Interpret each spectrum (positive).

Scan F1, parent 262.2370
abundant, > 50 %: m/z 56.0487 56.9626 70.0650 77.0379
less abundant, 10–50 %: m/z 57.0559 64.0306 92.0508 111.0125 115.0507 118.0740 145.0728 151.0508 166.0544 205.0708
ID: Ion formula probably C14H32NO3+. A better scan would help confirm this. Much of the strong signal is not assigned to this ion. Retention time: 84 s.

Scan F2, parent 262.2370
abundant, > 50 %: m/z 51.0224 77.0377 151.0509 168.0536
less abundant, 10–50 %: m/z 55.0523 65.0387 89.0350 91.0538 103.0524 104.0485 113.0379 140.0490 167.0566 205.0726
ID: Ion formula probably C14H32NO3+. A better scan would help confirm this. Much of the strong signal is not assigned to this ion. Retention time: 84 s.

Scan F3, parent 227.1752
abundant, > 50 %: m/z 51.0225 [C4H3+ loss of C8H20N2O2] 52.0301 56.0485 [C3H6N+ loss of C9H17NO2] 58.0274 [C2H4NO+ loss of C10H19NO] 58.0672 77.0381 [C6H5+ loss of C6H18N2O2] 94.0606
less abundant, 10–50 %: m/z 53.0392 [C4H5+ loss of C8H18N2O2] 57.0557 69.0702 [C5H9+ loss of C7H14N2O2] 70.0652 [C4H8N+ loss of C8H15NO2] 113.0342 [C4H5N2O2+ loss of C8H18] 140.0430 200.0590
ID: Ion formula probably C12H23N2O2+. A better scan would help confirm this. Retention time: 85 s.
Ranked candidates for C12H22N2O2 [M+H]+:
1-N,2-N-bis(prop-2-enoxy)cyclohexane-1,2-diamine, C=CCONC1CCCCC1NOCC=C 0.27
1-(2-aminoethylamino)-2-cyclooct-2-yn-1-yloxyethanol, NCCNC(O)COC1C#CCCCCC1 0.03
something else 0.70

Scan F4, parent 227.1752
abundant, > 50 %: m/z 56.0496 [C3H6N+ loss of C9H17NO2] 57.0581 63.0219 [C5H3+ loss of C7H20N2O2] 75.0240
less abundant, 10–50 %: m/z 58.0291 [C2H4NO+ loss of C10H19NO] 65.0336 70.0650 [C4H8N+ loss of C8H15NO2] 85.0387 [C3H5N2O+ loss of C9H18O] 101.0360 115.0523 [C9H7+ loss of C3H16N2O2] 128.0570 154.0558 159.0877 167.0752
ID: Ion formula probably C12H23N2O2+. A better scan would help confirm this. Retention time: 86 s.
Ranked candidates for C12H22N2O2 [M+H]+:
1-N,2-N-bis(prop-2-enoxy)cyclohexane-1,2-diamine, C=CCONC1CCCCC1NOCC=C 0.10
CC(=NOCC(O)CNC(C)(C)C)C1C=C1 (in silico) 0.08
something else 0.82

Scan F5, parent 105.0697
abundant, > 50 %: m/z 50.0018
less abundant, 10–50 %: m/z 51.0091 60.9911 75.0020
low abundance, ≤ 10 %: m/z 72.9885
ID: Ion formula probably C8H9+. A better scan would help confirm this. Much of the strong signal is not assigned to this ion. Retention time: 87 s.

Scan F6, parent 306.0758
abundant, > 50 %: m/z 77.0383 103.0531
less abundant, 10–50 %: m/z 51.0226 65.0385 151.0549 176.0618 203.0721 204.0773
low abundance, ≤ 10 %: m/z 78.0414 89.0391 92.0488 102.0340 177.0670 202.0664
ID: Low-mass fragments fit 102.0340 C7H4N+, 65.0385 C5H5+. Candidate ion formulas, none certain: C13H17NNaO4S+ (score 0.11, explains 96%). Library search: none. Retention time: 88 s.

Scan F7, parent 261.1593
abundant, > 50 %: m/z 51.0222 [C4H3+] 77.0391 [C6H5+ loss of C9H16N2O2]
less abundant, 10–50 %: m/z 65.0384 [C5H5+ loss of C10H16N2O2] 79.0545 [C6H7+ loss of C9H14N2O2] 80.0480 [C5H6N+ loss of C10H15NO2] 85.0384 [C3H5N2O+ loss of C12H16O] 89.0383 [C7H5+ loss of C8H16N2O2] 91.0523 [C7H7+ loss of C8H14N2O2] 103.0519 116.0472 116.0584 118.0628 128.0477 [C9H6N+ loss of C6H15NO2] 128.0620
ID: Ion C15H21N2O2+, likely [M+H]+ of C15H20N2O2; structure open. A better scan would help confirm this. Retention time: 89 s.

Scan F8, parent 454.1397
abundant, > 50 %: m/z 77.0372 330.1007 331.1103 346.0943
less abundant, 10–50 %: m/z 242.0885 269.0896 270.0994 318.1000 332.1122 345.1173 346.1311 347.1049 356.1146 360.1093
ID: Candidate ion formulas, none certain: C17H28NO11S+ (score 0.09, explains 100%). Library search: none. Retention time: 90 s.

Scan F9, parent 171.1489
abundant, > 50 %: m/z 51.0223 [C4H3+ loss of C5H16N2O] 56.0115 [C2H2NO+ loss of C7H17N]
less abundant, 10–50 %: m/z 55.0530 [C4H7+ loss of C5H12N2O] 57.0435 [C2H5N2+ loss of C7H14O] 65.0356 82.9431 102.0447 116.0511
low abundance, ≤ 10 %: m/z 63.0215 [C5H3+ loss of C4H16N2O] 74.0123 76.0284 89.0387 [C7H5+ loss of C2H14N2O]
ID: Ion C9H19N2O+, likely [M+H]+ of C9H18N2O; structure open. A better scan would help confirm this. Retention time: 91 s.
Ranked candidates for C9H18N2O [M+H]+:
3-Cyclohexyl-1,1-dimethylurea, CN(C)C(=O)NC1CCCCC1 0.41
something else 0.59

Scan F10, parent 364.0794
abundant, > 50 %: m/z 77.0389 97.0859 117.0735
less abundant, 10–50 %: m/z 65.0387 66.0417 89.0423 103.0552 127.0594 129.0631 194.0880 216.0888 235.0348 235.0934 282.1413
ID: Ion formula probably C18H15NNaO6+. Another ion of the same compound would help confirm this. Retention time: 96 s.

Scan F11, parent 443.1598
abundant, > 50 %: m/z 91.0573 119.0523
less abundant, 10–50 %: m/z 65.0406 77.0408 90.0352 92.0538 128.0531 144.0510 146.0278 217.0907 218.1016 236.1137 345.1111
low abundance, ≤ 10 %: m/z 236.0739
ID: Neutral losses: C12H20O10 to 119.0523. No confident formula. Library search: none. Retention time: 99 s.

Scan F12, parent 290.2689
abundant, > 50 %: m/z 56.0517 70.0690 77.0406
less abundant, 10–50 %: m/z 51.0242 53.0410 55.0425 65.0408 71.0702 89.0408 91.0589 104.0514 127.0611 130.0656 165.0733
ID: The ion is C16H36NO3+. A better scan would help confirm this. Much of the strong signal is not assigned to this ion. Retention time: 100 s.

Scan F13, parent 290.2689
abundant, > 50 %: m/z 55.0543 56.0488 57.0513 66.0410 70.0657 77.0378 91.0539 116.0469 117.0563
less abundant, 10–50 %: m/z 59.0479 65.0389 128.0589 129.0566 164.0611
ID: Ion formula probably C16H36NO3+. A better scan would help confirm this. Retention time: 100 s.

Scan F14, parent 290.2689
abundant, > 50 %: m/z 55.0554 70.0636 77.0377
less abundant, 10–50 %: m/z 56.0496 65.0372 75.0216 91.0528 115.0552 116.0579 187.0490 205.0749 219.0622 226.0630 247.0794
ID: Ion formula probably C16H36NO3+. A better scan would help confirm this. Retention time: 101 s.

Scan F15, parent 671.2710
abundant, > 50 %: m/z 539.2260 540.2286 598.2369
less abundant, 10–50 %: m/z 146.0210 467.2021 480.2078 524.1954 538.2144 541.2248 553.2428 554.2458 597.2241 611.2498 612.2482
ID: Neutral losses: C2H4O2 to 611.2498, C5H8O4 to 539.2260. No confident formula. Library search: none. Retention time: 101 s.

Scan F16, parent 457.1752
abundant, > 50 %: m/z 77.0380 [C6H5+] 105.0694 [C8H9+] 133.0643 [C9H9O+]
less abundant, 10–50 %: m/z 65.0385 [C5H5+] 79.0533 [C6H7+] 90.0337 [C6H4N+] 101.0369 [C8H5+] 106.0740 120.0455 [C7H6NO+] 128.0513 144.0474 146.0214 148.0388 [C8H6NO2+] 231.0949 [C9H15N2O5+]
ID: [M+H]+ of C27H24N2O5; best candidate, uncertain: Cc1noc(-c2ccc(-c3ccc(CC(=O)O)cc3)cc2)c1NC(=O)OC(C)c1ccccc1. Retention time: 104 s.
Ranked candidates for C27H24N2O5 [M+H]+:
Cc1noc(-c2ccc(-c3ccc(CC(=O)O)cc3)cc2)c1NC(=O)OC(C)c1ccccc1 0.52
something else 0.48

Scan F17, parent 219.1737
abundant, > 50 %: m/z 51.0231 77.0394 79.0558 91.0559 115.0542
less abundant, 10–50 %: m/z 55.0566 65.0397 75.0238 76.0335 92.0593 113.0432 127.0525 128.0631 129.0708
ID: The ion is C15H23O+. A better scan would help confirm this. Much of the strong signal is not assigned to this ion. Retention time: 105 s.

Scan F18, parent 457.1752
abundant, > 50 %: m/z 65.0380 [C5H5+] 77.0393 [C6H5+] 105.0688 [C8H9+] 120.0434 [C7H6NO+] 133.0650 [C9H9O+]
less abundant, 10–50 %: m/z 55.0550 [C4H7+] 101.0389 [C8H5+] 103.0527 [C8H7+] 116.0480 [C8H6N+] 158.0568 165.0688 [C13H9+] 187.0529 190.0627 336.0907
ID: Tentatively Cc1noc(-c2ccc(-c3ccc(CC(=O)O)cc3)cc2)c1NC(=O)OC(C)c1ccccc1 or a related isomer (C27H24N2O5, [M+H]+). Retention time: 106 s.
Ranked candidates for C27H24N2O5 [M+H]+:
Cc1noc(-c2ccc(-c3ccc(CC(=O)O)cc3)cc2)c1NC(=O)OC(C)c1ccccc1 0.43
something else 0.57

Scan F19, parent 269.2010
abundant, > 50 %: m/z 80.0487 [C5H6N+ loss of C13H19N] 107.0597 [C6H7N2+ loss of C12H18]
less abundant, 10–50 %: m/z 53.0372 [C4H5+] 65.0390 [C5H5+] 66.0466 81.0543 93.0563 139.0515 166.0631 167.0719
low abundance, ≤ 10 %: m/z 91.0405 92.0492 [C6H6N+ loss of C12H19N] 108.0633 181.0754
ID: [M+H]+ of C18H24N2, probably 6PPD, CC(C)CC(C)Nc1ccc(Nc2ccccc2)cc1. Retention time: 107 s.
Ranked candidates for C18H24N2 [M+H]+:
6PPD, CC(C)CC(C)Nc1ccc(Nc2ccccc2)cc1 0.88
4-N-hexan-2-yl-1-N-phenylbenzene-1,4-diamine, CCCCC(C)Nc1ccc(Nc2ccccc2)cc1 0.04
something else 0.08

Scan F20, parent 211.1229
abundant, > 50 %: m/z 51.0224 [C4H3+ loss of C10H12N2] 77.0373 [C6H5+ loss of C8H10N2] 167.0745
less abundant, 10–50 %: m/z 50.0141 52.0261 63.0222 [C5H3+ loss of C9H12N2] 65.0394 [C5H5+ loss of C9H10N2] 91.0541 [C7H7+ loss of C7H8N2] 106.0649 [C7H8N+ loss of C7H7N] 115.0525 [C9H7+ loss of C5H8N2] 139.0506 140.0495 [C10H6N+ loss of C4H9N] 166.0631 [C12H8N+ loss of C2H7N] 168.0742
ID: Ion C14H15N2+, likely [M+H]+ of C14H14N2; structure open. Retention time: 107 s.
Ranked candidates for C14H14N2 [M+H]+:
N,N-diphenylaziridin-1-amine, c1ccc(N(c2ccccc2)N2CC2)cc1 0.07
2-ethenyl-1,1-diphenylhydrazine, C=CNN(c1ccccc1)c1ccccc1 0.05
something else 0.88

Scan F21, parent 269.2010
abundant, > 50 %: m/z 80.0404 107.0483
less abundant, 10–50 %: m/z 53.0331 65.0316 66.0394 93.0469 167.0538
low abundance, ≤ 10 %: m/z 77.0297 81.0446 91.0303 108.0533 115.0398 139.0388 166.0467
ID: The ion is C18H25N2+. A better scan would help confirm this. Much of the strong signal is not assigned to this ion. Retention time: 108 s.

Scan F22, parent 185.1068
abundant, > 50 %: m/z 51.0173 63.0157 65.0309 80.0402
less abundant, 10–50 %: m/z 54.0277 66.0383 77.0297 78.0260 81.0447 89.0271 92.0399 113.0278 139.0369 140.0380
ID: The ion is C12H13N2+. A better scan would help confirm this. Much of the strong signal is not assigned to this ion. Retention time: 108 s.

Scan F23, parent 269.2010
abundant, > 50 %: m/z 80.0496 [C5H6N+ loss of C13H19N] 107.0603 [C6H7N2+ loss of C12H18]
less abundant, 10–50 %: m/z 53.0381 [C4H5+] 65.0378 [C5H5+] 66.0464 77.0386 [C6H5+ phenyl] 81.0556 93.0563 108.0648 139.0545 [C11H7+ loss of C7H18N2] 166.0651 167.0716
low abundance, ≤ 10 %: m/z 119.0647 183.0856
ID: [M+H]+ of C18H24N2, probably 6PPD, CC(C)CC(C)Nc1ccc(Nc2ccccc2)cc1. Retention time: 108 s.
Ranked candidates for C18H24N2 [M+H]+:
6PPD, CC(C)CC(C)Nc1ccc(Nc2ccccc2)cc1 0.88
4-N-hexan-2-yl-1-N-phenylbenzene-1,4-diamine, CCCCC(C)Nc1ccc(Nc2ccccc2)cc1 0.04
something else 0.08

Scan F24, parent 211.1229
abundant, > 50 %: m/z 51.0229 [C4H3+ loss of C10H12N2] 65.0380 [C5H5+ loss of C9H10N2] 91.0540 [C7H7+ loss of C7H8N2] 139.0549 [C11H7+ loss of C3H8N2]
less abundant, 10–50 %: m/z 50.0144 66.0456 77.0394 [C6H5+ loss of C8H10N2] 89.0388 [C7H5+ loss of C7H10N2] 114.0412 115.0528 [C9H7+ loss of C5H8N2] 128.0616 140.0462 166.0671 167.0713
ID: Ion C14H15N2+, likely [M+H]+ of C14H14N2; structure open. Retention time: 109 s.
Ranked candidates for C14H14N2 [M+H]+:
N,N-diphenylaziridin-1-amine, c1ccc(N(c2ccccc2)N2CC2)cc1 0.07
2-ethenyl-1,1-diphenylhydrazine, C=CNN(c1ccccc1)c1ccccc1 0.05
something else 0.88

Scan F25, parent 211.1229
abundant, > 50 %: m/z 51.0221 [C4H3+ loss of C10H12N2] 77.0381 [C6H5+ loss of C8H10N2] 89.0374 [C7H5+ loss of C7H10N2] 91.0543 [C7H7+ loss of C7H8N2]
less abundant, 10–50 %: m/z 65.0383 [C5H5+ loss of C9H10N2] 115.0520 118.0637 [C8H8N+ loss of C6H7N] 128.0470 139.0530 [C11H7+ loss of C3H8N2] 140.0511 141.0714 166.0635 [C12H8N+ loss of C2H7N] 167.0687 168.0721
ID: Ion C14H15N2+, likely [M+H]+ of C14H14N2; structure open. Retention time: 109 s.
Ranked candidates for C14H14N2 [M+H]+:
N,N-diphenylaziridin-1-amine, c1ccc(N(c2ccccc2)N2CC2)cc1 0.07
2-ethenyl-1,1-diphenylhydrazine, C=CNN(c1ccccc1)c1ccccc1 0.05
something else 0.88

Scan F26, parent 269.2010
abundant, > 50 %: m/z 80.0488 [C5H6N+ loss of C13H19N] 107.0600 [C6H7N2+ loss of C12H18]
less abundant, 10–50 %: m/z 53.0392 [C4H5+] 65.0369 [C5H5+] 77.0384 [C6H5+ phenyl] 81.0565 93.0558
low abundance, ≤ 10 %: m/z 79.0406 108.0649 115.0535 [C9H7+ loss of C9H18N2] 140.0562 143.0721 167.0740 168.0758
ID: [M+H]+ of C18H24N2, probably 6PPD, CC(C)CC(C)Nc1ccc(Nc2ccccc2)cc1. Retention time: 109 s.
Ranked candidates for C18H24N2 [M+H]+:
6PPD, CC(C)CC(C)Nc1ccc(Nc2ccccc2)cc1 0.87
4-N-hexan-2-yl-1-N-phenylbenzene-1,4-diamine, CCCCC(C)Nc1ccc(Nc2ccccc2)cc1 0.04
something else 0.09

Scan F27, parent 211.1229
abundant, > 50 %: m/z 51.0213 [C4H3+ loss of C10H12N2] 65.0386 [C5H5+ loss of C9H10N2] 91.0539 [C7H7+ loss of C7H8N2] 167.0717
less abundant, 10–50 %: m/z 63.0216 [C5H3+ loss of C9H12N2] 66.0444 77.0386 [C6H5+ loss of C8H10N2] 89.0367 [C7H5+ loss of C7H10N2] 115.0506 117.0544 139.0555 140.0503 [C10H6N+ loss of C4H9N] 140.0606 168.0734
ID: Ion C14H15N2+, likely [M+H]+ of C14H14N2; structure open. Retention time: 109 s.
Ranked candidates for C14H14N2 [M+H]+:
N,N-diphenylaziridin-1-amine, c1ccc(N(c2ccccc2)N2CC2)cc1 0.07
2-ethenyl-1,1-diphenylhydrazine, C=CNN(c1ccccc1)c1ccccc1 0.05
something else 0.88

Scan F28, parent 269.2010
abundant, > 50 %: m/z 80.0489 [C5H6N+ loss of C13H19N] 107.0598 [C6H7N2+ loss of C12H18]
less abundant, 10–50 %: m/z 53.0375 [C4H5+] 93.0558 167.0659
low abundance, ≤ 10 %: m/z 63.0223 [C5H3+] 66.0464 81.0526 118.0544 128.0613 143.0652 166.0605 168.0761 183.0933
ID: [M+H]+ of C18H24N2, probably 6PPD, CC(C)CC(C)Nc1ccc(Nc2ccccc2)cc1. Retention time: 110 s.
Ranked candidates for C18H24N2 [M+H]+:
6PPD, CC(C)CC(C)Nc1ccc(Nc2ccccc2)cc1 0.88
4-N-hexan-2-yl-1-N-phenylbenzene-1,4-diamine, CCCCC(C)Nc1ccc(Nc2ccccc2)cc1 0.04
something else 0.08

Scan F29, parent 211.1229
abundant, > 50 %: m/z 51.0227 [C4H3+ loss of C10H12N2] 65.0392 [C5H5+ loss of C9H10N2] 77.0383 [C6H5+ loss of C8H10N2] 91.0526 [C7H7+ loss of C7H8N2]
less abundant, 10–50 %: m/z 63.0233 [C5H3+ loss of C9H12N2] 66.0430 75.0226 93.0549 115.0541 [C9H7+ loss of C5H8N2] 137.0367 139.0526 [C11H7+ loss of C3H8N2] 140.0516 166.0603 167.0689
ID: Ion C14H15N2+, likely [M+H]+ of C14H14N2; structure open. Retention time: 110 s.
Ranked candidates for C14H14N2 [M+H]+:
N,N-diphenylaziridin-1-amine, c1ccc(N(c2ccccc2)N2CC2)cc1 0.07
2-ethenyl-1,1-diphenylhydrazine, C=CNN(c1ccccc1)c1ccccc1 0.05
something else 0.88

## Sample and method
Organism: Antarctic bacteria
Mass spectrometer: Agilent QTOF
Study design: Antarctic bacterial strains were grown in several culture media and exposed to elicitors (sodium nitroprusside, lipopolysaccharide, coculture) to activate silent secondary metabolite production. Ethyl acetate extracts were profiled by LC-QTOF-MS/MS and molecular networking, with uninoculated media as controls.
Treatment: lipopolysaccharide (LPS)
Medium: YES
Dataset: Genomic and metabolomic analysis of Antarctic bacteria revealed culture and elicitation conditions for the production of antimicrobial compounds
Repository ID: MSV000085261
